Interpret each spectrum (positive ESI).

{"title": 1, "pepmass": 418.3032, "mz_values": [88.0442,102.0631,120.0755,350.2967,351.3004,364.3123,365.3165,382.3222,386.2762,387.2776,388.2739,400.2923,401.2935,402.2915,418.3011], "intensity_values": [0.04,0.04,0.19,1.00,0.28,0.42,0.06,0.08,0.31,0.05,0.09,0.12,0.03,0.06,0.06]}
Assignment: Neutral losses: H2O to 400.2923, CH4O to 386.2762. Formula: undetermined. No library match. Retention 269 s.

{"title": 2, "pepmass": 559.1302, "mz_values": [73.0118,208.0151,223.0479,224.0480,225.0284,225.0438,226.0265,227.0238,266.9835,268.9824,281.0411,283.0356,284.9949,285.9932,286.9940,287.9939,299.0497,300.0501,301.0487,355.0630,356.0628,357.0603,358.0638,361.0163,374.0984,436.2358,556.5868,559.1295], "intensity_values": [0.01,0.01,0.08,0.03,0.05,0.06,0.02,0.03,0.01,0.02,0.02,0.03,0.03,0.03,0.04,0.01,0.05,0.05,0.09,0.06,0.04,0.13,0.04,0.01,0.01,0.03,0.02,1.00], "assignment": ["","","","","","","","","","","","","","","C10H5ClN4NaO3+","","","","","","","","","","","","","C26H25ClN6NaO3S+ (precursor)"]}
Assignment: Best ion formula, uncertain: C26H25ClN6NaO3S+. This scan alone may not settle the call. Estimated probability 0.74. Retention 300 s.
Possible structures for C26H25ClN6O3S [M+Na]+ (probability): N#CCCN(C1CCCC1)S(=O)(=O)c1ccc(Nc2ncc3c(n2)-c2ccc(Cl)cc2NC(=O)C3)cc1: 0.08; [C-]#[N+]CCN(C1CCCC1)S(=O)(=O)c1ccc(Nc2ncc3c(n2)-c2ccc(Cl)cc2NC(=O)C3)cc1: 0.03; not listed: 0.89

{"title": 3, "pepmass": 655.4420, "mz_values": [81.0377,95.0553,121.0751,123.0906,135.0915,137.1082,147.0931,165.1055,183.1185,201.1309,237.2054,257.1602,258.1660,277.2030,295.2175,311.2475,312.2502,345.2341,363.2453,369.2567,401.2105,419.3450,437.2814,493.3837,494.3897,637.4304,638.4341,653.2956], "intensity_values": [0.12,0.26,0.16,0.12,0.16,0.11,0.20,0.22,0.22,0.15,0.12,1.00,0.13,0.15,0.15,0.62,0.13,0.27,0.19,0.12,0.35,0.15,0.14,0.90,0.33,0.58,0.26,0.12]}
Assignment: Neutral losses: H2O to 637.4304. Low-mass fragments fit 135.0915 C8H11N2+. Formula: undetermined. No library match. Retention 323 s.

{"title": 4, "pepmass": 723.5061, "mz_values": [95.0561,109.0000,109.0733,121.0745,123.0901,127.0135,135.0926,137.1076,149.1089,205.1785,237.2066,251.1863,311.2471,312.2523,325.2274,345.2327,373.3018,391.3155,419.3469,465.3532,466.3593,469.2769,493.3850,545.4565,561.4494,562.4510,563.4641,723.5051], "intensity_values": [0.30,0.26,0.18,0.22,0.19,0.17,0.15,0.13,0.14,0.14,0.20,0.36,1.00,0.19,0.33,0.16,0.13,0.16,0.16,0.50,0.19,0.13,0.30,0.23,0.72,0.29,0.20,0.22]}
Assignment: Low-mass fragments fit 137.1076 C8H13N2+. Formula: undetermined. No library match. Retention 329 s.

{"title": 5, "pepmass": 653.2974, "mz_values": [465.2242,466.2271,479.2398,480.2484,481.2489,503.2404,504.2439,535.2674,536.2715,561.2482,579.2601,580.2615,581.2648,593.2763,594.2822,595.2861,621.2711,622.2758,653.2977], "intensity_values": [0.12,0.04,0.04,0.17,0.07,0.10,0.04,0.26,0.10,0.04,1.00,0.41,0.07,0.06,0.27,0.10,0.14,0.08,0.81], "assignment": ["C26H31N3O5+•","","","C27H34N3O5+","","C29H33N3O5+•","","","","","C34H35N4O5+","","","C35H37N4O5+","C35H38N4O5+•","","C36H37N4O6+","","C37H41N4O7+ (precursor)"]}
Assignment: Likely formula C37H40N4O7 ([M+H]+, ion C37H41N4O7+). Estimated probability 0.78. Retention 344 s.
Possible structures for C37H40N4O7 [M+H]+ (probability): C=Cc1c2[nH]c(c1C)C=C1N=C(C(=C(O)C(=O)OC)C3=NC(=CC4=NC(=C2)C(C)=C4CC)C(C)=C3C(=O)OC)C(CCC(=O)OC)C1C: 0.13; not listed: 0.87

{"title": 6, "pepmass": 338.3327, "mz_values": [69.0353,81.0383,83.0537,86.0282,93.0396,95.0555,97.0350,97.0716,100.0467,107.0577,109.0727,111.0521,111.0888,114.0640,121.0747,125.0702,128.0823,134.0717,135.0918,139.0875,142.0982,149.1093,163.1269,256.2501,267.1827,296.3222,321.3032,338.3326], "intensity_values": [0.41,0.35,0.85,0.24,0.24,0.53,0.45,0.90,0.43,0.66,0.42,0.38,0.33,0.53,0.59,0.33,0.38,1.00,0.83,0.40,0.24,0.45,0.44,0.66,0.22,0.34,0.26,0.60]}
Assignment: Neutral losses: C2H2O to 296.3222. Low-mass fragments fit 135.0918 C8H11N2+. Formula: undetermined. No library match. Retention 353 s.

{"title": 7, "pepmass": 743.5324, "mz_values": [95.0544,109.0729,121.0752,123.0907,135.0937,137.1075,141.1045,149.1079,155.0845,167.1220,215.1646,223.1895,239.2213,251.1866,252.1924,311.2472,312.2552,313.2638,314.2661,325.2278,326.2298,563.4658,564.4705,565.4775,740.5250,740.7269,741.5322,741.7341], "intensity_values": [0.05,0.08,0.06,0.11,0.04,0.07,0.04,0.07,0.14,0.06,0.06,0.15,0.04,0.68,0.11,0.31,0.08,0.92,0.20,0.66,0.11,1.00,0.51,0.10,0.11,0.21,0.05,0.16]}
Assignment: Neutral losses: C6H12O6 to 563.4658. Low-mass fragments fit 149.1079 C9H13N2+, 137.1075 C8H13N2+. Formula: undetermined. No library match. Retention 364 s.

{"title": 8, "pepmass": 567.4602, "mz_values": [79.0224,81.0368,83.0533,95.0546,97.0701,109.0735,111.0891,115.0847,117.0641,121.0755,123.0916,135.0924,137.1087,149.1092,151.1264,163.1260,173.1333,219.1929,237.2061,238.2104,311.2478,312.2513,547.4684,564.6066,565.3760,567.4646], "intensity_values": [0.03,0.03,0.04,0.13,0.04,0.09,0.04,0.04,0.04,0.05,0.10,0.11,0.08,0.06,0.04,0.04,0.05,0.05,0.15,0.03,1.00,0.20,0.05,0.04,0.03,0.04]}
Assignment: Low-mass fragments fit 123.0916 C7H11N2+, 121.0755 C7H9N2+. Formula: undetermined. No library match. Retention 373 s.

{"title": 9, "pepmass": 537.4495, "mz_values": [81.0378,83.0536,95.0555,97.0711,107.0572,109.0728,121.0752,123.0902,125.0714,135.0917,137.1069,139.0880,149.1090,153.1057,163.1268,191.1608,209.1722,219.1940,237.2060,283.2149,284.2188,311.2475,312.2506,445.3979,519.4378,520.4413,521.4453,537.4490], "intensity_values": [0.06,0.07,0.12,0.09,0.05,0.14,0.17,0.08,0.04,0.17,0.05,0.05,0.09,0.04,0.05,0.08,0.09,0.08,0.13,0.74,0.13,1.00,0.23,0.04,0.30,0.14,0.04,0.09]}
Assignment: Neutral losses: H2O to 519.4378. Low-mass fragments fit 135.0917 C8H11N2+. Formula: undetermined. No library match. Retention 380 s.

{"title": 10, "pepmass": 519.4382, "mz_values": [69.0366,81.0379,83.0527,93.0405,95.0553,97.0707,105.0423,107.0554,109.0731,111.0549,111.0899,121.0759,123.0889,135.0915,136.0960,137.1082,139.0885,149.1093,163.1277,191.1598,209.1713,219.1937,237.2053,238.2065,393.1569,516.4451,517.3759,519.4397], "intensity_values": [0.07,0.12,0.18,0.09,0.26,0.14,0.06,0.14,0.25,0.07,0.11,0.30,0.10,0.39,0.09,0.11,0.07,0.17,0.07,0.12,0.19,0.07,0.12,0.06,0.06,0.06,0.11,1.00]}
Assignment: Low-mass fragments fit 135.0915 C8H11N2+, 121.0759 C7H9N2+, 111.0549 C5H7N2O+. Formula: undetermined. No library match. Retention 386 s.

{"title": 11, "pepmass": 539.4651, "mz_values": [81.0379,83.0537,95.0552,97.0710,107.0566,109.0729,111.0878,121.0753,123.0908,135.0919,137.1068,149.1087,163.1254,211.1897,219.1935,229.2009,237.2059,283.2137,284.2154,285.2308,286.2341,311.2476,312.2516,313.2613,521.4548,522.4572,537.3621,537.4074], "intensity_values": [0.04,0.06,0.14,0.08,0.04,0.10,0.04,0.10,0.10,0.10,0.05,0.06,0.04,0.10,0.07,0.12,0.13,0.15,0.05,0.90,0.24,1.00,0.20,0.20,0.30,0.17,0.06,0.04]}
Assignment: Neutral losses: H2O to 521.4548. Low-mass fragments fit 137.1068 C8H13N2+, 135.0919 C8H11N2+. Formula: undetermined. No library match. Retention 408 s.

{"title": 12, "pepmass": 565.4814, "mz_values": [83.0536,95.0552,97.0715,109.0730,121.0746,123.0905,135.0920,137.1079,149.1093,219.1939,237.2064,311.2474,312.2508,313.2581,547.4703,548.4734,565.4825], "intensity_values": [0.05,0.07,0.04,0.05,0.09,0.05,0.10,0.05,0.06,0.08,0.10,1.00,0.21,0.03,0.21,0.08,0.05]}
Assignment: Neutral losses: H2O to 547.4703. Low-mass fragments fit 137.1079 C8H13N2+, 135.0920 C8H11N2+. Formula: undetermined. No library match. Retention 409 s.

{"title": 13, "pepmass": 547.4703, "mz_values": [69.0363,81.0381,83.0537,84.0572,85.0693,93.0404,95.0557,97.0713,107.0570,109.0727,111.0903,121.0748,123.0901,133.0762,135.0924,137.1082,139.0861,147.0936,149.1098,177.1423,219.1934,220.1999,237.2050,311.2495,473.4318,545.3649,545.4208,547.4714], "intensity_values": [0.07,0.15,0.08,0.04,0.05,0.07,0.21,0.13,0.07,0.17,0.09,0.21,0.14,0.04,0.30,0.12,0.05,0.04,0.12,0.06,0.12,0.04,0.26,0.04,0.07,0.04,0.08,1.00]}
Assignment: Low-mass fragments fit 133.0762 C8H9N2+. Formula: undetermined. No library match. Retention 417 s.

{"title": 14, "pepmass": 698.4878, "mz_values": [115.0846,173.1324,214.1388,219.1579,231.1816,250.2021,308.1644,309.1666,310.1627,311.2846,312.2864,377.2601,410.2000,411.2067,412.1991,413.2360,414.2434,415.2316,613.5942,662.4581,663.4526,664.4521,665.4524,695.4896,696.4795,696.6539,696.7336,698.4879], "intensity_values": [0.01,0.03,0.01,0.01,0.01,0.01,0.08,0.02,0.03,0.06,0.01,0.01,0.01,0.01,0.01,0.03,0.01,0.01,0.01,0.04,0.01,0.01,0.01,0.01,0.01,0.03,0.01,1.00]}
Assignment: Low-mass fragments fit 173.1324 C13H17+. Formula: undetermined. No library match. Retention 423 s.

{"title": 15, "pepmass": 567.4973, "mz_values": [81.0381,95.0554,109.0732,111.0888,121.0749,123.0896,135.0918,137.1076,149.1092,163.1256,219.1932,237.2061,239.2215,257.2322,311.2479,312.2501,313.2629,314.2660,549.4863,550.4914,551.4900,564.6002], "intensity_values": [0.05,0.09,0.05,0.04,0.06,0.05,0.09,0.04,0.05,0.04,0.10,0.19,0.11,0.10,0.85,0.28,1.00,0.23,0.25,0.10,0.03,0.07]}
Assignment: Neutral losses: H2O to 549.4863. Low-mass fragments fit 135.0918 C8H11N2+. Formula: undetermined. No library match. Retention 443 s.

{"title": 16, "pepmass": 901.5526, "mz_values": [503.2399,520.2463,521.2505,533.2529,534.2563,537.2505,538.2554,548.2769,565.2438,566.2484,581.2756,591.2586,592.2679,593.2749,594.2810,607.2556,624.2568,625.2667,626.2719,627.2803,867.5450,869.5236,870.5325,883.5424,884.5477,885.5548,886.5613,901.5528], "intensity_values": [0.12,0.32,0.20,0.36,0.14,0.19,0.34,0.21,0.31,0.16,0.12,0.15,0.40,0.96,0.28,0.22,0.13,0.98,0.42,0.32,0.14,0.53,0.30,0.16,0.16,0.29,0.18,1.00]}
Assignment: Neutral losses: H2O to 883.5424, CH4O to 869.5236. Formula: undetermined. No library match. Retention 451 s.

{"title": 17, "pepmass": 903.5657, "mz_values": [503.2420,519.2361,520.2432,521.2517,533.2520,534.2542,537.2471,538.2570,539.2611,548.2759,565.2452,566.2471,581.2753,591.2596,592.2675,593.2742,594.2800,607.2503,625.2659,626.2714,627.2773,869.5263,870.5287,883.5458,885.5545,886.5615,901.5530,903.5678], "intensity_values": [0.12,0.12,0.30,0.21,0.24,0.10,0.20,0.31,0.11,0.12,0.32,0.17,0.17,0.13,0.29,0.67,0.25,0.18,0.90,0.42,0.30,0.35,0.21,0.14,0.33,0.14,0.66,1.00], "assignment": ["C31H35O6+","","C29H34N3O6+","","","","C29H35N3O7+•","","","C31H38N3O6+","C33H33N4O5+","","C34H37N4O5+","C35H35N4O5+","","C35H37N4O5+","","","C35H37N4O7+","","","","C54H70N4O6+•","","C55H73N4O6+","C55H74N4O6+•","","C55H75N4O7+ (precursor)"]}
Assignment: Best ion formula, uncertain: C55H75N4O7+. This spectrum alone may not be enough to confirm it. Estimated probability 0.61. Retention 452 s.

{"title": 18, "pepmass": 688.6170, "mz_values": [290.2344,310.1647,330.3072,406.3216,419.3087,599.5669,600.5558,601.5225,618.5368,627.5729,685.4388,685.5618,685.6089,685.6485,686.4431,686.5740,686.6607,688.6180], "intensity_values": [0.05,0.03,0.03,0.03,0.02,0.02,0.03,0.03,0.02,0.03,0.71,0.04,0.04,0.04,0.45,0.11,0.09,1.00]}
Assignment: Likely inorganic or metal-containing ion. This scan alone may not settle the call. Estimated probability 0.70. Retention 471 s.

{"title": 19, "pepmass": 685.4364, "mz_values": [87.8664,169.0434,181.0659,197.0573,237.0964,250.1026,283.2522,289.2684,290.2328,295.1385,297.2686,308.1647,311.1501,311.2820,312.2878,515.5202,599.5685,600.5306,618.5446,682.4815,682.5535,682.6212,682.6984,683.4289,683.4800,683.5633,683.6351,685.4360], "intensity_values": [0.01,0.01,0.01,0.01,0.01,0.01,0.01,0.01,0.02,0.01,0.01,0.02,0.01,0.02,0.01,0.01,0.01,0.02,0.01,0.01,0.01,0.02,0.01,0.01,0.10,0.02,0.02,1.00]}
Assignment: Composition C42H63NaO4P+; not identified further. Another ion of the same compound would help confirm this. Retention 472 s.

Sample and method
Sample origin: Moorena bouillonii
MS platform: impact HD
Run details: material: cyanobacterial biomass; setting: Solomon Islands; shrimp association: shrimp; extract: dichloromethane-methanol (2:1)
Study: Moorena bouillonii extracts
